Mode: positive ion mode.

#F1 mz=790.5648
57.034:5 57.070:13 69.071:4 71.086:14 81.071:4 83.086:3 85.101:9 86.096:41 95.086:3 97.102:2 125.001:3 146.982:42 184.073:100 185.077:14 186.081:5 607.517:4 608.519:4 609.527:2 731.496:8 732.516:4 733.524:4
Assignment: Tentative composition C44H82NNaO7P+. Retention 6.8 min.
Assigned peaks: 57.034 C3H5O+ | 57.070 C4H9+ | 71.086 C5H11+ | 81.071 C6H9+ | 85.101 C6H13+ | 86.096 C5H12N+ | 146.982 C2H5NaO4P+ | 607.517 C36H73NaO3P+ | 731.496 C41H73NaO7P+ (loss of C3H9N)

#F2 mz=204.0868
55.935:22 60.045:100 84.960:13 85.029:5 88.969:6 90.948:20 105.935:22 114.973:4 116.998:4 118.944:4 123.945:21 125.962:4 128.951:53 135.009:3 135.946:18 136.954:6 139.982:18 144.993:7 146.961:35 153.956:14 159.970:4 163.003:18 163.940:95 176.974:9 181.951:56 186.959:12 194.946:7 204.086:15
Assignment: Tentative composition C8H14NO5+. The call may need more than this one scan. Much of the strong signal is not assigned to this ion. Retention 9.0 min.

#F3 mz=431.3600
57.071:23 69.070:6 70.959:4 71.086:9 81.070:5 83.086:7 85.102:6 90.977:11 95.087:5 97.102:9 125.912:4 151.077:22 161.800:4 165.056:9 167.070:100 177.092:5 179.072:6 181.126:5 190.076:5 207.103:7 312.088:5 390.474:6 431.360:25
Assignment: By mass alone: 97.102 C7H13+, 85.102 C6H13+, 83.086 C6H11+, 71.086 C5H11+, 69.070 C5H9+, 57.071 C4H9+. Formula: undetermined. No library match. Retention 6.2 min.

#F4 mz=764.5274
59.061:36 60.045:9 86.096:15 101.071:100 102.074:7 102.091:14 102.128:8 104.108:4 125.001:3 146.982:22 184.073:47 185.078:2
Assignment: By mass alone: 102.128 C6H16N+, 101.071 C4H9N2O+, 86.096 C5H12N+, 60.045 C2H6NO+, 59.061 C2H7N2+. Formula: undetermined. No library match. Retention 7.3 min.

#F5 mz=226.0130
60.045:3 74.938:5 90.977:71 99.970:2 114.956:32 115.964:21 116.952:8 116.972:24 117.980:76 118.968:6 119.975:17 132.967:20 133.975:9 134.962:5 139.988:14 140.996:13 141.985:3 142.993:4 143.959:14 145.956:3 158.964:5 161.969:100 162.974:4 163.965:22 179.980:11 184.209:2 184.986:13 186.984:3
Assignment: Likely inorganic or metal-containing ion. Retention 6.2 min.

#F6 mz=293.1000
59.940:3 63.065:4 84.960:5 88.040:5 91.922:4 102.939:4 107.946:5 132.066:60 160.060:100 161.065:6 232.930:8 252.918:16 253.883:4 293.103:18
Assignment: Likely EDTA, O=C(O)CN(CCN(CC(=O)O)CC(=O)O)CC(=O)O (C10H16N2O8, [M+H]+). Likely class: Carboxylic acids and derivatives. This scan alone may not settle the call. Retention 8.6 min.
Assigned peaks: 88.040 C3H6NO2+ | 132.066 C5H10NO3+ | 160.060 C6H10NO4+ from *CCN(CC(=O)O)CC(=O)O
Possible structures for C10H16N2O8 [M+H]+ (probability): EDTA, O=C(O)CN(CCN(CC(=O)O)CC(=O)O)CC(=O)O: 81% | something else: 19%

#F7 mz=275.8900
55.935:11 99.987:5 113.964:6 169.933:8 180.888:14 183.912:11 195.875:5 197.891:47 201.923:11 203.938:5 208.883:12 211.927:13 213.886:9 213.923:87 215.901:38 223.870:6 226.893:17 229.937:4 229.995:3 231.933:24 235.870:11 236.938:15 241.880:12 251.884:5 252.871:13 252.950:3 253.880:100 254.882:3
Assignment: Likely inorganic or metal-containing ion. Retention 7.9 min.

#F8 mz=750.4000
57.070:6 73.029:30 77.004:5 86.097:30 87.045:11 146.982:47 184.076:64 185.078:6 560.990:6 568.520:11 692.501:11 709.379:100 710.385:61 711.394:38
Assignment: By mass alone: 87.045 C4H7O2+, 86.097 C5H12N+, 73.029 C3H5O2+, 57.070 C4H9+. Formula: undetermined. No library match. Retention 7.2 min.

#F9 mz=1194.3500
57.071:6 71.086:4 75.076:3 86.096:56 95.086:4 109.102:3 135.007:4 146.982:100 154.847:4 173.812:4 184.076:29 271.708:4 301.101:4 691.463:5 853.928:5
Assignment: By mass alone: 86.096 C5H12N+, 57.071 C4H9+. Formula: undetermined. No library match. Retention 7.6 min.

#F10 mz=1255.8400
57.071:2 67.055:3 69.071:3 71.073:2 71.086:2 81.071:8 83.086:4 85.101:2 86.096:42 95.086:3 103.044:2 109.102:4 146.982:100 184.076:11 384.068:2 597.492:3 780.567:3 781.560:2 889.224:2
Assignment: By mass alone: 86.096 C5H12N+, 81.071 C6H9+. Formula: undetermined. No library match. Retention 6.3 min.

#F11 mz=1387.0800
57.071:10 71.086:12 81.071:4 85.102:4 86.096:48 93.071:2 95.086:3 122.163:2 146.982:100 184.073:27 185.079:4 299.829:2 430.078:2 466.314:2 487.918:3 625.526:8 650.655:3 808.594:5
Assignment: By mass alone: 86.096 C5H12N+, 71.086 C5H11+, 57.071 C4H9+. Formula: undetermined. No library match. Retention 6.0 min.

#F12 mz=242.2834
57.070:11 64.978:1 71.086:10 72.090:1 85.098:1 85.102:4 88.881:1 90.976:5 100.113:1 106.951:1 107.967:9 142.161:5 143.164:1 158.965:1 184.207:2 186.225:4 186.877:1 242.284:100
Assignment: Ion formula C16H36N+; adduct and structure open. Retention 7.2 min.

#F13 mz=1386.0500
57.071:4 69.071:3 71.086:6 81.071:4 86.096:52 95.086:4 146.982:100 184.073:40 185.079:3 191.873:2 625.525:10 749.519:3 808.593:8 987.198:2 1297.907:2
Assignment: By mass alone: 86.096 C5H12N+, 71.086 C5H11+. Formula: undetermined. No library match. Retention 6.0 min.

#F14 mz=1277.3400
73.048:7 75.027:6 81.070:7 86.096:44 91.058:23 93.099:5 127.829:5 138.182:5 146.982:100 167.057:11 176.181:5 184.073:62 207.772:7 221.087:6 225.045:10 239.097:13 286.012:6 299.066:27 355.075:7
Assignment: By mass alone: 86.096 C5H12N+, 81.070 C6H9+. Formula: undetermined. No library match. Retention 6.9 min.

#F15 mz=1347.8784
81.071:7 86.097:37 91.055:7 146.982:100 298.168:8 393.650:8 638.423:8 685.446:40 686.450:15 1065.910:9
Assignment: By mass alone: 91.055 C7H7+, 86.097 C5H12N+, 81.071 C6H9+. Formula: undetermined. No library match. Retention 7.3 min.

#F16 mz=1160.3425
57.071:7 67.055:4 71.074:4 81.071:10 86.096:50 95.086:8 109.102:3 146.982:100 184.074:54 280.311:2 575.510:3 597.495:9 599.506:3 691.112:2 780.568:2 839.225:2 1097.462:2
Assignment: Likely siloxane background ion. This scan alone may not settle the call. Retention 6.5 min.

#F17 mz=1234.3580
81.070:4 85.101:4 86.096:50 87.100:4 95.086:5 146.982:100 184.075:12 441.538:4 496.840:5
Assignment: By mass alone: 95.086 C7H11+, 86.096 C5H12N+. Formula: undetermined. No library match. Retention 6.7 min.

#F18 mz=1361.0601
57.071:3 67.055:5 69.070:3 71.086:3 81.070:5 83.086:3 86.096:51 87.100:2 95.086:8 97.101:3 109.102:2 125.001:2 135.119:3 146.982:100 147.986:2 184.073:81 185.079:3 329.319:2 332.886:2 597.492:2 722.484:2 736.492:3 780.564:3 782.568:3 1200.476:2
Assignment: By mass alone: 95.086 C7H11+, 86.096 C5H12N+, 81.070 C6H9+, 67.055 C5H7+. Formula: undetermined. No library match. Retention 6.0 min.

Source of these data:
Organism: Homo sapiens
Acquired on: Q Exactive
Preparation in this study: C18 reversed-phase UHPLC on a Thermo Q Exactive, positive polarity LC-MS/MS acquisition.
Method: C18 RP-UHPLC, positive mode, Q Exactive
Material: blood plasma
Dataset: ONR HumanStudy
MassIVE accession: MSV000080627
